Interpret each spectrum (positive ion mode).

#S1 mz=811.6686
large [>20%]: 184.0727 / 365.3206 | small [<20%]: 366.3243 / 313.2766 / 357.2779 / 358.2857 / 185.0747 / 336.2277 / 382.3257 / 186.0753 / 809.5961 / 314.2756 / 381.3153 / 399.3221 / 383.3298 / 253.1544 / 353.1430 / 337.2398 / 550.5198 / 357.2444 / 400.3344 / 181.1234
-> Ion formula probably C47H92N2O6P+. (p = 0.64). Observed at 13.5 min.
Fragment ions: 184.0727 = C5H15NO4P+; 336.2277 = C16H35NO4P+

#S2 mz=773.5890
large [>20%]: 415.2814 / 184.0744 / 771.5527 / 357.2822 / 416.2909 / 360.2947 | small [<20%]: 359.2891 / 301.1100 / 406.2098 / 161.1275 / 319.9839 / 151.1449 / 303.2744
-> Tentatively the lipid PC 34:3 (C42H78NO8P, [M+NH4]+). A better scan would help confirm this. (p = 0.65). Observed at 15.2 min.
Fragment ions: 161.1275 = C7H17N2O2+; 357.2822 = C24H37O2+

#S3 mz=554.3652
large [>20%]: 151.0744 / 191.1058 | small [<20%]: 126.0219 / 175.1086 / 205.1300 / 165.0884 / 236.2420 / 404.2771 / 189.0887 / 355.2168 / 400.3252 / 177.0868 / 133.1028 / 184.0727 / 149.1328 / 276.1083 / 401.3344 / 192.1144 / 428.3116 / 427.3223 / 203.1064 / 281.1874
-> Ion formula probably C30H53NO6P+. This ion alone may not settle the call. (p = 0.61). Observed at 7.7 min.
Fragment ions: 133.1028 = C10H13+; 149.1328 = C11H17+; 151.0744 = C9H11O2+; 184.0727 = C5H15NO4P+; 189.0887 = C12H13O2+; 191.1058 = C12H15O2+; 203.1064 = C13H15O2+

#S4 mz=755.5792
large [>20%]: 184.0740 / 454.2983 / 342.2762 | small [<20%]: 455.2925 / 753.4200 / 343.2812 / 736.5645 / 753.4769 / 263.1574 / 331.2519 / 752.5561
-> Ion formula probably C43H81NO7P+. Observed at 13.9 min.

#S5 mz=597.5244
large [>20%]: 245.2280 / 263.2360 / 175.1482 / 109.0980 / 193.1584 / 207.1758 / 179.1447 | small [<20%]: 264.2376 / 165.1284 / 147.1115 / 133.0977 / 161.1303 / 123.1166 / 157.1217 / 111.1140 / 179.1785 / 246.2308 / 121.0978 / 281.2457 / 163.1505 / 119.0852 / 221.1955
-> Ion formula probably C40H69O3+. (p = 0.51). Observed at 7.7 min.
Fragment ions: 119.0852 = C9H11+; 123.1166 = C9H15+; 157.1217 = C9H17O2+; 165.1284 = C11H17O+; 175.1482 = C13H19+; 179.1447 = C12H19O+; 179.1785 = C13H23+; 193.1584 = C13H21O+; 207.1758 = C14H23O+; 245.2280 = C18H29+; 263.2360 = C18H31O+; 281.2457 = C18H33O2+

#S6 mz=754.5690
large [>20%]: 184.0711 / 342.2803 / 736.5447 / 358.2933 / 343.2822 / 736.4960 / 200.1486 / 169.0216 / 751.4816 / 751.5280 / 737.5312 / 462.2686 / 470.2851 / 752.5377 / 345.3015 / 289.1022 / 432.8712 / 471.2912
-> Ion formula probably C41H82NNaO7P+. This ion alone may not settle the call. Observed at 13.4 min.

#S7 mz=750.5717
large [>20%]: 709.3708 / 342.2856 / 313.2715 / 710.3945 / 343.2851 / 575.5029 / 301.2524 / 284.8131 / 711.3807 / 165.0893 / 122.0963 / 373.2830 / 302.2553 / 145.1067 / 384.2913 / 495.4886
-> Ion formula probably C40H81NO9P+. A better scan would help confirm this. Observed at 14.6 min.

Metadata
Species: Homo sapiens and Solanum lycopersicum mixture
Acquired on: maXis
Preparation in this study: Extraction in 70/30 MeOH/water, Oasis HLB SPE, resuspension with amitriptyline internal standard. UHPLC on Kinetex C18 or C18 polar columns, Maxis II qTOF, positive mode, triplicate injections.
Material: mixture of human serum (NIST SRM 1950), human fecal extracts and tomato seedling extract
Serum percent: 0
Extract: 70/30 methanol/water, SPE Oasis HLB
Study: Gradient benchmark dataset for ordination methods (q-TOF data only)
